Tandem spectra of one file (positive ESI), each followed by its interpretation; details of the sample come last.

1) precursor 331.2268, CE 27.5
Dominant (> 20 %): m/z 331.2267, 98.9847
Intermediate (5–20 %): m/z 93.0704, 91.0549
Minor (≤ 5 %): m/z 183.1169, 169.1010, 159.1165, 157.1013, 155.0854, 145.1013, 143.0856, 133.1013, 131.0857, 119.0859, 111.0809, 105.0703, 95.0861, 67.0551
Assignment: Main product ions: 111.0809 C7H11O+, 93.0704 C7H9+, 91.0549 C7H7+. Likely formula C21H30O3 ([M+H]+, ion C21H31O3+). Confidence 0.85.
Chance of each structure for C21H30O3 [M+H]+: 0.43 Bezisterim, C#CC1(O)CCC2C3C(O)C=C4CC(O)CCC4(C)C3CCC21C | 0.11 C#CC1(O)CCC2C3CCC45OC4C(O)CCC5C3CCC21CC | 0.10 C#CC1(O)CCC2C3CC4OC45CC(O)CCC5(C)C3CCC21C | 0.04 CC(=O)C1=CCC2C3CC4OC45CC(O)CCC5(C)C3CCC12C | 0.32 none of these

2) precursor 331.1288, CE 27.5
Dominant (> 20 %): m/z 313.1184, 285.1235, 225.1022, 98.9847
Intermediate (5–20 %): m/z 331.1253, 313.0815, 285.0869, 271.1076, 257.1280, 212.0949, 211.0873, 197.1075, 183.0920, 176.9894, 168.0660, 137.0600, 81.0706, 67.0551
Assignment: Precursor loses H2O to 313.1184, CH2O2 to 285.1235, C2H4O2 to 271.1076. Ion formula probably C17H19N2O5+. Confidence 0.58.

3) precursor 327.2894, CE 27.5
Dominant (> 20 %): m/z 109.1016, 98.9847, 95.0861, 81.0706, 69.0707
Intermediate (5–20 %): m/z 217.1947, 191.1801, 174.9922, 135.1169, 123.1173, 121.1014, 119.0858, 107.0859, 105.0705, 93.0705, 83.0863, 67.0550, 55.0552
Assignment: Likely formula C20H38O3 ([M+H]+, ion C20H39O3+). Confidence 0.87.

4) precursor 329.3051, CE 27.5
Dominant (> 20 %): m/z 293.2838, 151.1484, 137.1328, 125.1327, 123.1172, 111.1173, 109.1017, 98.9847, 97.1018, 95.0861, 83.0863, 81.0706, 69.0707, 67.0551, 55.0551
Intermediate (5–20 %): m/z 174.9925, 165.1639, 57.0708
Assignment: Precursor loses 2 H2O to 293.2838. Main product ions: 95.0861 C7H11+, 81.0706 C6H9+. Likely formula C20H40O3 ([M+H]+, ion C20H41O3+). Confidence 0.73.

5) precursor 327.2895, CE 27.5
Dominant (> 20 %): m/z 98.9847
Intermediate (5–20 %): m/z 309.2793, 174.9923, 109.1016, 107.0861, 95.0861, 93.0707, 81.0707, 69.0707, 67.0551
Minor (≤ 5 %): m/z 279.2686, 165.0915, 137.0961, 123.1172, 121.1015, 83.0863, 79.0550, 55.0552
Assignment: Likely formula C20H38O3 ([M+H]+, ion C20H39O3+). Some main peaks are unassigned, so the spectrum may be mixed.

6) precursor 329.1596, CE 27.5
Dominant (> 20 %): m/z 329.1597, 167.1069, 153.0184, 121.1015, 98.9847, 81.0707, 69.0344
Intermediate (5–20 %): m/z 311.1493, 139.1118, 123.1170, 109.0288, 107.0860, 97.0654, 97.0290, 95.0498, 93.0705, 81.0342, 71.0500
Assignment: Precursor loses H2O to 311.1493, C6H10O5 to 167.1069. Ion formula probably C16H25O7+. Confidence 0.83.

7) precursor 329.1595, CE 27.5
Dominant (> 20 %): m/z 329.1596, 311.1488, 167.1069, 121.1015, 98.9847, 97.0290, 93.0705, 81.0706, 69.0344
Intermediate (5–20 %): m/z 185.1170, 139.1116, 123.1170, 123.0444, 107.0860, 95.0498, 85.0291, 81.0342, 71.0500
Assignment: Precursor loses H2O to 311.1488, C6H10O5 to 167.1069. Ion formula probably C16H25O7+. Confidence 0.83.

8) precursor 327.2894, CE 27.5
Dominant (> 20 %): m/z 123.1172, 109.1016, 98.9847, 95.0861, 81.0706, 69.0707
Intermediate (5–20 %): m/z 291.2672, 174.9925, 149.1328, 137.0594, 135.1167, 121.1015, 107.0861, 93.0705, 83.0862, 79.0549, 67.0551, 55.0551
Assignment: Peaks explained: 123.1172 C9H15+, 109.1016 C8H13+, 107.0861 C8H11+, 95.0861 C7H11+, 81.0706 C6H9+, 69.0707 C5H9+. Likely formula C20H38O3 ([M+H]+, ion C20H39O3+). Confidence 0.87.

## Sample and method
Source given for the study: Melia azedarach
MS platform: Q Exactive
Data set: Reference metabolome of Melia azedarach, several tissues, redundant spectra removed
